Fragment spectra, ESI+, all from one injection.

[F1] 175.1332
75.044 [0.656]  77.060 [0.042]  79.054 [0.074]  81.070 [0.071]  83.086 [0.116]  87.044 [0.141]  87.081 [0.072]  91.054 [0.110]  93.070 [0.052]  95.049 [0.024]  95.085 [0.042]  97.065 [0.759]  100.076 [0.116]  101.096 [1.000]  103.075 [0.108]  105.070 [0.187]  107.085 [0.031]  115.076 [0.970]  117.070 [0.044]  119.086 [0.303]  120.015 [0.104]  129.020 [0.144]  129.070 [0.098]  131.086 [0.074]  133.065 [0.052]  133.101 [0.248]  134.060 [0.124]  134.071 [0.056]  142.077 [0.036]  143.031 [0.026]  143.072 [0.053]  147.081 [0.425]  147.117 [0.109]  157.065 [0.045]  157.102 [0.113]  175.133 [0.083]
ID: Ion C9H19O3+, likely [M+H]+ of C9H18O3; structure open. RT = 5.7 min.
Annotated peaks: 75.044 C3H7O2+ (loss of C6H12O); 77.060 C3H9O2+ (loss of C6H10O); 79.054 C6H7+ (loss of C3H12O3); 81.070 C6H9+ (loss of C3H10O3); 83.086 C6H11+ (loss of C3H8O3); 87.044 C4H7O2+ (loss of C5H12O); 87.081 C5H11O+ (loss of C4H8O2); 91.054 C7H7+ (loss of C2H12O3); 93.070 C7H9+ (loss of C2H10O3); 95.085 C7H11+ (loss of C2H8O3); 97.065 C6H9O+ (loss of C3H10O2); 101.096 C6H13O+ (loss of C3H6O2); 103.075 C5H11O2+ (loss of C4H8O); 105.070 C8H9+ (loss of CH10O3); 115.076 C6H11O2+ (loss of C3H8O); 175.133 precursor

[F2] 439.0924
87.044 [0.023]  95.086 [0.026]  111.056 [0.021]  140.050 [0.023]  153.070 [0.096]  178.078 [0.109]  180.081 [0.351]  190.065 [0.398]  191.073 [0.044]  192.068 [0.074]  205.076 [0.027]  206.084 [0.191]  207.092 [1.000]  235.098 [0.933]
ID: Formula candidates: C17H19N4O8S+, score 0.70. The first would be C17H18N4O8S as [M+H]+. RT = 6.0 min

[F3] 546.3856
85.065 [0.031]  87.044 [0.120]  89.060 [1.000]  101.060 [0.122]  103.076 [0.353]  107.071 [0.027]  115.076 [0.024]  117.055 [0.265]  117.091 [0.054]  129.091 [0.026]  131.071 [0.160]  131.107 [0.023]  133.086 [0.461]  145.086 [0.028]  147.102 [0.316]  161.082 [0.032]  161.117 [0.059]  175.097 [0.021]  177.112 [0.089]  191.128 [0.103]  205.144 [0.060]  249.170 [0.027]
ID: Tentative composition C25H56NO11+. RT = 6.1 min.
Annotated peaks: 87.044 C4H7O2+; 89.060 C4H9O2+; 101.060 C5H9O2+; 103.076 C5H11O2+; 117.055 C5H9O3+; 117.091 C6H13O2+; 131.071 C6H11O3+; 147.102 C7H15O3+; 161.117 C8H17O3+; 177.112 C8H17O4+; 191.128 C9H19O4+; 205.144 C10H21O4+
Candidates for C25H52O11 [M+NH4]+, with the chance of each: CCCCOCCOCCOCCOCCOCCOCCOCCOCCOCCOCCOC: 0.24; other: 0.76

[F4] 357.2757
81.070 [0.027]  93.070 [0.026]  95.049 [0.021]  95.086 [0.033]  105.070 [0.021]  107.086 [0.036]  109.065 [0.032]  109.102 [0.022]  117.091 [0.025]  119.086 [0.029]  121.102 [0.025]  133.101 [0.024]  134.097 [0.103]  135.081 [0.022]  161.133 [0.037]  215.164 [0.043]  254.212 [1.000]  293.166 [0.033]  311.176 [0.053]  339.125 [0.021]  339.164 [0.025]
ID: Ion C19H37N2O4+, likely [M+H]+ of C19H36N2O4; structure open. RT = 5.7 min.
Annotated peaks: 134.097 C9H12N+; 215.164 C12H23O3+ (loss of C7H14N2O); 254.212 C15H28NO2+ (loss of C4H9NO2)

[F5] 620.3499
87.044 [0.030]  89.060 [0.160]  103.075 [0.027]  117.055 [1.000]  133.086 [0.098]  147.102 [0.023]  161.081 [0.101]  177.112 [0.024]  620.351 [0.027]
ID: [M+NH4]+ of C26H50O15; best candidate, uncertain: COC(=O)COCCOCCOCCOCCOCCOCCOCCOCCOCCOCCOCC(=O)OC. RT = 5.9 min.
Annotated peaks: 89.060 C4H9O2+; 117.055 C5H9O3+; 161.081 C7H13O4+; 620.351 precursor
Candidates for C26H50O15 [M+NH4]+, with the chance of each: COC(=O)COCCOCCOCCOCCOCCOCCOCCOCCOCCOCCOCC(=O)OC: 0.61; O=C(O)CCOCCOCCOCCOCCOCCOCCOCCOCCOCCOCCOCCC(=O)O: 0.04; other: 0.35

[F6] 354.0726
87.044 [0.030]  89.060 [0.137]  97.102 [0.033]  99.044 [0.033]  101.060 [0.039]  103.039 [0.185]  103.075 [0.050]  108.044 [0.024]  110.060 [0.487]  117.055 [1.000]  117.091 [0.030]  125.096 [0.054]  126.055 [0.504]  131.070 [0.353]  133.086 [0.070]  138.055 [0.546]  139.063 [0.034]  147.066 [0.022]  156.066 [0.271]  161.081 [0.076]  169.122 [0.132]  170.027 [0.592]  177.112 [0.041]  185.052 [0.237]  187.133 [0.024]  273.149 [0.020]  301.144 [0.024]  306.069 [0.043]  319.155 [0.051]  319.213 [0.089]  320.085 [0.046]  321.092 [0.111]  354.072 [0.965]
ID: [M+H]+ of C15H13F2N3O3S; probably 4'-O-Demethyl pantoprazole sulfide, COc1c(CSc2nc3ccc(OC(F)F)cc3[nH]2)[nH]ccc1=O or a near isomer. RT = 5.9 min.
Annotated peaks: 103.039 C4H7O3+; 103.075 C5H11O2+; 110.060 C6H8NO+; 117.055 C5H9O3+; 126.055 C6H8NO2+; 131.070 C6H11O3+; 138.055 C7H8NO2+; 170.027 C7H8NO2S+ (loss of C8H6F2N2O); 185.052 C8H7F2N2O+ (loss of C7H7NO2S); 306.069 C14H10F2N3O3+ (loss of CH4S); 320.085 C15H12F2N3O3+ (loss of H2S); 321.092 C15H13F2N3O3+•; 354.072 precursor
Candidates for C15H13F2N3O3S [M+H]+, with the chance of each: 4'-O-Demethyl pantoprazole sulfide, COc1c(CSc2nc3ccc(OC(F)F)cc3[nH]2)[nH]ccc1=O: 0.39; other: 0.61

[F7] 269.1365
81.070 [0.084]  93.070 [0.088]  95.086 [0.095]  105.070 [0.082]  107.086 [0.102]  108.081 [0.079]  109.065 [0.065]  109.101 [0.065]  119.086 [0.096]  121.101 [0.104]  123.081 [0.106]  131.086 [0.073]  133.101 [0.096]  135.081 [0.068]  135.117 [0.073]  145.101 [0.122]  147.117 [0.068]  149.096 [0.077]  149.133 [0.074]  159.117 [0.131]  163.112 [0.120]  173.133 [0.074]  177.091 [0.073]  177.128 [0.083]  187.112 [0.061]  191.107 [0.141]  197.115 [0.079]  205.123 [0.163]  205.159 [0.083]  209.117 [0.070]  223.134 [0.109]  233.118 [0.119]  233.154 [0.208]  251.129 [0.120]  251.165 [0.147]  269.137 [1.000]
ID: Ion C12H22NaO5+, likely [M+Na]+ of C12H22O5; structure open. Another ion of the same compound would help confirm this. RT = 6.1 min.
Annotated peaks: 81.070 C6H9+ (loss of C6H13NaO5); 93.070 C7H9+ (loss of C5H13NaO5); 95.086 C7H11+ (loss of C5H11NaO5); 105.070 C8H9+ (loss of C4H13NaO5); 107.086 C8H11+ (loss of C4H11NaO5); 109.065 C7H9O+ (loss of C5H13NaO4); 109.101 C8H13+ (loss of C4H9NaO5); 119.086 C9H11+ (loss of C3H11NaO5); 121.101 C9H13+ (loss of C3H9NaO5); 123.081 C8H11O+ (loss of C4H11NaO4); 131.086 C10H11+ (loss of C2H11NaO5); 135.081 C9H11O+ (loss of C3H11NaO4); 135.117 C10H15+ (loss of C2H7NaO5); 145.101 C11H13+ (loss of CH9NaO5); 147.117 C11H15+ (loss of CH7NaO5); 149.096 C10H13O+ (loss of C2H9NaO4); 149.133 C11H17+ (loss of CH5NaO5); 163.112 C11H15O+ (loss of CH7NaO4); 177.091 C11H13O2+ (loss of CH9NaO3); 177.128 C12H17O+ (loss of H5NaO4); 191.107 C12H15O2+ (loss of H7NaO3); 197.115 C9H18NaO3+ (loss of C3H4O2); 209.117 C12H17O3+ (loss of H5NaO2); 269.137 precursor

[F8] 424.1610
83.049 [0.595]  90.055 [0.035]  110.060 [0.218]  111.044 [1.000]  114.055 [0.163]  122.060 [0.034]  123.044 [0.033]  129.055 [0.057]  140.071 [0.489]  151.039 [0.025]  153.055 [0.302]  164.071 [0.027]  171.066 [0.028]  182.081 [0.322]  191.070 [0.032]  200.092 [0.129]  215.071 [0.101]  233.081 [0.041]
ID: Ion C20H26NO9+, likely [M+H]+ of C20H25NO9; structure open. RT = 5.8 min.
Annotated peaks: 83.049 C5H7O+; 110.060 C6H8NO+; 111.044 C6H7O2+; 114.055 C5H8NO2+; 129.055 C6H9O3+; 140.071 C7H10NO2+; 153.055 C8H9O3+; 182.081 C9H12NO3+; 200.092 C9H14NO4+; 215.071 C13H11O3+; 233.081 C13H13O4+ (loss of C7H13NO5)

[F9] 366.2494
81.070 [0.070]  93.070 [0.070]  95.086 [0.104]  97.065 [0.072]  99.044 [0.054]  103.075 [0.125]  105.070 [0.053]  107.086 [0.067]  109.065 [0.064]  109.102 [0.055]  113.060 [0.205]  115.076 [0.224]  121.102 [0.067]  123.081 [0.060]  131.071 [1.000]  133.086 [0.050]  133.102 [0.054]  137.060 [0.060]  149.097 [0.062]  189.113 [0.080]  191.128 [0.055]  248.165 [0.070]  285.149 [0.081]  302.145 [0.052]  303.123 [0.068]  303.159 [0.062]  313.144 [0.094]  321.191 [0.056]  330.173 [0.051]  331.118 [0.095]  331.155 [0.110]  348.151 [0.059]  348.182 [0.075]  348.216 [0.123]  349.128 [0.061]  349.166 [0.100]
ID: Ion C17H36NO7+, likely [M+NH4]+ of C17H32O7; structure open. A better scan would help confirm this. RT = 5.7 min.
Annotated peaks: 81.070 C6H9+; 93.070 C7H9+; 95.086 C7H11+; 97.065 C6H9O+; 99.044 C5H7O2+; 103.075 C5H11O2+; 105.070 C8H9+; 107.086 C8H11+; 109.065 C7H9O+; 109.102 C8H13+; 113.060 C6H9O2+; 115.076 C6H11O2+; 121.102 C9H13+; 123.081 C8H11O+; 131.071 C6H11O3+; 137.060 C8H9O2+; 149.097 C10H13O+; 189.113 C9H17O4+ (loss of C8H19NO3); 191.128 C9H19O4+ (loss of C8H17NO3); 248.165 C15H22NO2+ (loss of C2H14O5); 321.191 C15H29O7+ (loss of C2H7N)

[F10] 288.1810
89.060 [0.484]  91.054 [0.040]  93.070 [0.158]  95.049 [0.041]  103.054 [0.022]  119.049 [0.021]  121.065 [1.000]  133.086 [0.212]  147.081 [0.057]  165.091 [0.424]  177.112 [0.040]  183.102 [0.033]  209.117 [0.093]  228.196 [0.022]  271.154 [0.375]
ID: Likely 2-[2-[2-(2-phenoxyethoxy)ethoxy]ethoxy]ethanol, OCCOCCOCCOCCOc1ccccc1 (C14H22O5, [M+NH4]+). RT = 6.2 min.
Annotated peaks: 89.060 C4H9O2+ (*CCOCCO); 93.070 C7H9+ (loss of C7H17NO5); 95.049 C6H7O+ (*Oc1ccccc1); 121.065 C8H9O+ (*CCOc1ccccc1); 147.081 C10H11O+ (loss of C4H15NO4); 177.112 C8H17O4+ (*CCOCCOCCOCCO); 209.117 C12H17O3+ (*CCOCCOCCOc1ccccc1); 271.154 C14H23O5+ (loss of NH3)
Candidates for C14H22O5 [M+NH4]+, with the chance of each: 2-[2-[2-(2-phenoxyethoxy)ethoxy]ethoxy]ethanol, OCCOCCOCCOCCOc1ccccc1: 0.75; other: 0.25

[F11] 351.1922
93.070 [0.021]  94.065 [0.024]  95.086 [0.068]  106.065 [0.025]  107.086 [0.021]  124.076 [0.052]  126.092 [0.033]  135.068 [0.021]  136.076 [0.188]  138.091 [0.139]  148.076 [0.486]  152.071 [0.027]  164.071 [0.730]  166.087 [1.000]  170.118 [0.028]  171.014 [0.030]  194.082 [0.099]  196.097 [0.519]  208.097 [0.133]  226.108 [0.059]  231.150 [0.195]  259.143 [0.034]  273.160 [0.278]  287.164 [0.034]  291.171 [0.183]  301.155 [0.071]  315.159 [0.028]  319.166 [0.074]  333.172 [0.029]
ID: Tentative composition C18H27N2O5+. RT = 6.1 min.
Annotated peaks: 95.086 C7H11+; 124.076 C7H10NO+; 136.076 C8H10NO+; 138.091 C8H12NO+; 148.076 C9H10NO+; 164.071 C9H10NO2+ (loss of C9H17NO3); 166.087 C9H12NO2+ (loss of C9H15NO3); 194.082 C10H12NO3+ (loss of C8H15NO2); 196.097 C10H14NO3+ (loss of C8H13NO2); 208.097 C11H14NO3+ (loss of C7H13NO2); 226.108 C11H16NO4+ (loss of C7H11NO); 231.150 C14H19N2O+ (loss of C4H8O4); 273.160 C16H21N2O2+ (loss of C2H6O3); 291.171 C16H23N2O3+ (loss of C2H4O2); 301.155 C17H21N2O3+ (loss of CH6O2); 319.166 C17H23N2O4+ (loss of CH4O)

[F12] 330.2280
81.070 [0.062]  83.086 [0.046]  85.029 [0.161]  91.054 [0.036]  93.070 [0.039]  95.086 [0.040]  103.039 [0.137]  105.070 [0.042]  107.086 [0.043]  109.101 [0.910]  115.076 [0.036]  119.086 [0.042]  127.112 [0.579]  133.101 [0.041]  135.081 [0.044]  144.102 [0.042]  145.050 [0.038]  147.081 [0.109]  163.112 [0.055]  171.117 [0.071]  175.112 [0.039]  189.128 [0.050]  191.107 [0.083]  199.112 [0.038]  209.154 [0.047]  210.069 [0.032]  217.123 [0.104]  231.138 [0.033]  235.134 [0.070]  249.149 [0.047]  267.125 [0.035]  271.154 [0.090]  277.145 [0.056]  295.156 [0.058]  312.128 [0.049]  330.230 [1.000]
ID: Formula candidates: C17H32NO5+, score 0.69. The first would be C17H31NO5 as [M+H]+. Assuming C17H32NO5+: peaks explained: 271.154 C14H23O5+, 249.149 C15H21O3+, 235.134 C14H19O3+, 217.123 C14H17O2+, 209.154 C13H21O2+, 199.112 C14H15O+, 175.112 C12H15O+, 171.117 C13H15+, 163.112 C11H15O+, 147.081 C10H11O+, 145.050 C6H9O4+, 144.102 C7H14NO2+, 135.081 C9H11O+, 127.112 C8H15O+, 119.086 C9H11+, 109.101 C8H13+, 107.086 C8H11+, 105.070 C8H9+, 103.039 C4H7O3+, 95.086 C7H11+, 93.070 C7H9+, 85.029 C4H5O2+, 83.086 C6H11+, 81.070 C6H9+. RT = 6.0 min

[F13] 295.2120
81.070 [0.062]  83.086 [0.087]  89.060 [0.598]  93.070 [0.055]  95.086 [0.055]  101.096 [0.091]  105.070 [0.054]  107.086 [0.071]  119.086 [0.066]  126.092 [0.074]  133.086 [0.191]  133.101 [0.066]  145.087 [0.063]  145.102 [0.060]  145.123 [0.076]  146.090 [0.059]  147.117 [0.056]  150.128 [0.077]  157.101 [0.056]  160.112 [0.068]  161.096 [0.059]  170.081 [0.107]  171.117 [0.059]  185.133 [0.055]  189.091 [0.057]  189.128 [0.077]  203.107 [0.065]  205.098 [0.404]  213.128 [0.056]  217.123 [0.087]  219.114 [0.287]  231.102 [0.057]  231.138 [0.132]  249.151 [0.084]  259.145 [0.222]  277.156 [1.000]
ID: Ion C14H31O6+, likely [M+H]+ of C14H30O6; structure open. Some main peaks are unassigned, so the spectrum may be mixed. RT = 5.9 min

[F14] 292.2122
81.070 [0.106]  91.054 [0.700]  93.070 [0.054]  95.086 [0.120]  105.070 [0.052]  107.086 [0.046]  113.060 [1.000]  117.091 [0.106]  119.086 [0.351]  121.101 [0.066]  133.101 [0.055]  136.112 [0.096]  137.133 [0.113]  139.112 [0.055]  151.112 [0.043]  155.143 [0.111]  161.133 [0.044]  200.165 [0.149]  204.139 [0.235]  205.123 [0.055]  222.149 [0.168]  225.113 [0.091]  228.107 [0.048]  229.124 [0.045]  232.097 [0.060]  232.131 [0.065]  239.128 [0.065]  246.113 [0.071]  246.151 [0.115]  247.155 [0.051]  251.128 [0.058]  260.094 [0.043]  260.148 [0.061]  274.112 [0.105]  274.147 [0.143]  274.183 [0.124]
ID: Tentative composition C14H30NO5+. RT = 6.1 min.
Annotated peaks: 81.070 C6H9+; 91.054 C7H7+; 93.070 C7H9+ (loss of C7H21NO5); 95.086 C7H11+ (loss of C7H19NO5); 105.070 C8H9+ (loss of C6H21NO5); 107.086 C8H11+ (loss of C6H19NO5); 113.060 C6H9O2+ (loss of C8H21NO3); 117.091 C6H13O2+ (loss of C8H17NO3); 119.086 C9H11+ (loss of C5H19NO5); 121.101 C9H13+ (loss of C5H17NO5); 137.133 C10H17+ (loss of C4H13NO5); 139.112 C9H15O+ (loss of C5H15NO4); 151.112 C10H15O+ (loss of C4H15NO4); 155.143 C10H19O+ (loss of C4H11NO4); 161.133 C12H17+ (loss of C2H13NO5); 200.165 C11H22NO2+ (loss of C3H8O3); 204.139 C13H18NO+ (loss of CH12O4); 222.149 C13H20NO2+ (loss of CH10O3)

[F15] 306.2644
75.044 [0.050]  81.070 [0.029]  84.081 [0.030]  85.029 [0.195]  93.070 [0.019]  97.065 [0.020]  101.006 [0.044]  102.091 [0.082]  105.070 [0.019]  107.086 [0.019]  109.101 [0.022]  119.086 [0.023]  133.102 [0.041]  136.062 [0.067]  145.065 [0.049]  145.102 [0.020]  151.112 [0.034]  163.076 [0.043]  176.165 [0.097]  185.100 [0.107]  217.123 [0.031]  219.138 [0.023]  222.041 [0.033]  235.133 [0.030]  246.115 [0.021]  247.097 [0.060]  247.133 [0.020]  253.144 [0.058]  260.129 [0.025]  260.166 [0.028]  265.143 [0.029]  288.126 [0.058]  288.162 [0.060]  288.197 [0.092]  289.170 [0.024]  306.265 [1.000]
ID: Tentative composition C16H36NO4+. Another ion of the same compound would help confirm this. RT = 6.0 min

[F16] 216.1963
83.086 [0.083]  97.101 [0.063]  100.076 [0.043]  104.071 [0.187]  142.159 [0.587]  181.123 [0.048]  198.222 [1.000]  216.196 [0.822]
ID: Ion C12H26NO2+, likely [M+H]+ of C12H25NO2; structure open. RT = 5.9 min

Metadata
Source given for the study: environmental samples
Instrument: Q Exactive
Preparation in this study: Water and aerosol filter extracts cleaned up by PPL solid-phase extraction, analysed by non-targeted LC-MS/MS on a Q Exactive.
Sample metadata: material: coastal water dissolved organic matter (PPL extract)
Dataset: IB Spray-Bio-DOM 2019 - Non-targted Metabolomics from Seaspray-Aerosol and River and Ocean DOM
